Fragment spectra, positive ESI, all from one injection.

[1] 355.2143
S, >25% | 89.059 [C4H9O2+], 107.070 [C4H11O3+], 257.194 [C15H29OS+ (CH6O5 lost)], 275.260 [C16H35O3+ (SO3 lost)]
M, 5-25% | 113.134 [C8H17+], 123.076, 169.199, 187.027 [C4H11O6S+ (C12H24 lost)], 205.079, 219.216, 231.054, 257.223, 261.224, 267.049, 285.266, 291.233, 294.238, 301.220, 303.200, 336.166, 339.252, 349.315
Interpretation: Likely 2-(2-dodecoxyethoxy)ethyl hydrogen sulfate, CCCCCCCCCCCCOCCOCCOS(=O)(=O)O or a close isomer (C16H34O6S, [M+H]+). Class: Organic sulfuric acids and derivatives. This scan alone may not settle the call. Retention time: 6.2 min.
Chance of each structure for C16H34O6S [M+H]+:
  2-(2-dodecoxyethoxy)ethyl hydrogen sulfate, CCCCCCCCCCCCOCCOCCOS(=O)(=O)O: 0.71
  other: 0.29

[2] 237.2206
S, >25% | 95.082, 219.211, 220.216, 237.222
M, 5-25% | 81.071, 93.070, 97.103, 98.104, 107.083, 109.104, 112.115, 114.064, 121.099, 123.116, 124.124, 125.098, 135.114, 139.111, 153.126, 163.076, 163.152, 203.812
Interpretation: The ion is C16H29O+. Much of the strong signal is not assigned to this ion. Retention time: 7.4 min.

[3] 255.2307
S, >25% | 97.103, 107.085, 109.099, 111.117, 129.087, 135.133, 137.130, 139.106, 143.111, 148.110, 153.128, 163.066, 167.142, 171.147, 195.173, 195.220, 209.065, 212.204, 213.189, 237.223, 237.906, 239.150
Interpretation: Ion formula probably C16H31O2+. Much of the strong signal is not assigned to this ion. Retention time: 6.0 min.

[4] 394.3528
S, >25% | 133.086, 195.123 [C8H19O5+ (C13H29N lost)], 377.324 [C21H45O5+ (NH3 lost)]
M, 5-25% | 87.042, 89.059, 99.113, 134.088, 141.170, 145.101 [C11H13+], 151.099, 162.138, 176.882, 177.115, 197.128, 257.182, 289.302, 315.286 [C19H39O3+ (C2H9NO2 lost)], 353.175, 378.330, 379.339, 392.333, 394.355 [C21H48NO5+ precursor]
Interpretation: Likely formula C21H44O5 ([M+NH4]+, ion C21H48NO5+). This scan alone may not settle the call. Retention time: 7.3 min.
Chance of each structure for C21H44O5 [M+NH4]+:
  2-[2-[2-(2-tridecoxyethoxy)ethoxy]ethoxy]ethanol, CCCCCCCCCCCCCOCCOCCOCCOCCO: 0.21
  2-[2-[2-[2-(11-methyldodecoxy)ethoxy]ethoxy]ethoxy]ethanol, CC(C)CCCCCCCCCCOCCOCCOCCOCCO: 0.09
  CCCCCCCCCC(C)CCOCCOCCOCCOCCO (in silico): 0.03
  other: 0.67

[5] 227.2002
S, >25% | 135.116, 191.180 [C14H23+ (2 H2O lost)], 209.190 [C14H25O+ (H2O lost)], 227.201 [C14H27O2+ precursor]
M, 5-25% | 83.085 [C6H11+ (C8H16O2 lost)], 93.068, 95.086 [C7H11+ (C7H16O2 lost)], 97.066, 97.101 [C7H13+ (C7H14O2 lost)], 107.084 [C8H11+ (C6H16O2 lost)], 109.100 [C8H13+ (C6H14O2 lost)], 111.116 [C8H15+ (C6H12O2 lost)], 115.074 [C6H11O2+ (C8H16 lost)], 121.101 [C9H13+ (C5H14O2 lost)], 126.098, 129.092, 139.114, 143.106 [C8H15O2+ (C6H12 lost)], 149.133 [C11H17+ (C3H10O2 lost)], 157.122 [C9H17O2+ (C5H10 lost)], 192.182, 210.193
Interpretation: Tentatively delta-Tetradecalactone, CCCCCCCCCC1CCCC(=O)O1 or a related isomer (C14H26O2, [M+H]+). Retention time: 6.8 min.
Chance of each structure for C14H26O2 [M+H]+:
  delta-Tetradecalactone, CCCCCCCCCC1CCCC(=O)O1: 0.36
  gamma-Tetradecalactone, CCCCCCCCCCC1CCC(=O)O1: 0.07
  8-heptyloxocan-2-one, CCCCCCCC1CCCCCC(=O)O1: 0.04
  other: 0.53

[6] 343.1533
S, >25% | 105.034 [C7H5O+], 163.075 [C10H11O2+ (C10H12O3 lost)]
M, 5-25% | 107.083, 151.113 [C10H15O+ (C10H8O4 lost)], 164.078, 203.177, 221.219, 263.230
W, <5% | 111.075, 158.996, 160.907, 166.126, 174.140, 197.155, 222.107, 240.227, 283.275, 290.128, 307.079, 312.168, 325.138, 325.256
Interpretation: Tentatively Di(propylene glycol) dibenzoate, CC(COCC(C)OC(=O)c1ccccc1)OC(=O)c1ccccc1 (C20H22O5, [M+H]+). This scan alone may not settle the call. Retention time: 6.1 min.
Chance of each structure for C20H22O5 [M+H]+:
  Di(propylene glycol) dibenzoate, CC(COCC(C)OC(=O)c1ccccc1)OC(=O)c1ccccc1: 0.56
  2-(2-benzoyloxypropoxy)propyl benzoate, CC(COC(=O)c1ccccc1)OCC(C)OC(=O)c1ccccc1: 0.07
  3-(3-benzoyloxypropoxy)propyl benzoate, O=C(OCCCOCCCOC(=O)c1ccccc1)c1ccccc1: 0.05
  other: 0.32

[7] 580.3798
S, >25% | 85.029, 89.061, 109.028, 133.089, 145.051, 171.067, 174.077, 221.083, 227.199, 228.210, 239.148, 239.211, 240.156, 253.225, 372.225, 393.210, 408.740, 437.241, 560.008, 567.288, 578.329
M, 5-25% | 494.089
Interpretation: Low-mass fragments fit 89.061 C4H9O2+, 85.029 C4H5O2+. Often a marker: 89.061 (polyethylene glycol unit); isomers are possible. Retention time: 6.0 min.

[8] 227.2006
S, >25% | 121.100 [C9H13+ (C5H14O2 lost)], 129.091 [C7H13O2+ (C7H14 lost)], 191.178 [C14H23+ (2 H2O lost)], 192.181, 209.191 [C14H25O+ (H2O lost)], 210.193, 227.201 [C14H27O2+ precursor]
M, 5-25% | 83.086 [C6H11+ (C8H16O2 lost)], 85.100 [C6H13+ (C8H14O2 lost)], 95.084, 97.063, 97.101 [C7H13+ (C7H14O2 lost)], 111.080 [C7H11O+ (C7H16O lost)], 125.096 [C8H13O+ (C6H14O lost)], 135.118, 139.110, 143.107 [C8H15O2+ (C6H12 lost)], 153.127 [C10H17O+ (C4H10O lost)], 157.121 [C9H17O2+ (C5H10 lost)], 167.141, 167.177, 171.139 [C10H19O2+ (C4H8 lost)]
Interpretation: Tentatively delta-Tetradecalactone, CCCCCCCCCC1CCCC(=O)O1 or a related isomer (C14H26O2, [M+H]+). Retention time: 6.7 min.
Chance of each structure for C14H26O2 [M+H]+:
  delta-Tetradecalactone, CCCCCCCCCC1CCCC(=O)O1: 0.36
  gamma-Tetradecalactone, CCCCCCCCCCC1CCC(=O)O1: 0.07
  8-heptyloxocan-2-one, CCCCCCCC1CCCCCC(=O)O1: 0.04
  other: 0.53

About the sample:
Organism: Homo sapiens
Acquired on: maXis
Study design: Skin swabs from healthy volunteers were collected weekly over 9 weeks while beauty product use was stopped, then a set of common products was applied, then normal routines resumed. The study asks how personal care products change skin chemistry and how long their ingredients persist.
Sample metadata: material: skin swab, Face; clinical group: healthy; treatment: personal products resumed; method: C18 positive ESI, maXis Q-TOF; time: week 9
Project: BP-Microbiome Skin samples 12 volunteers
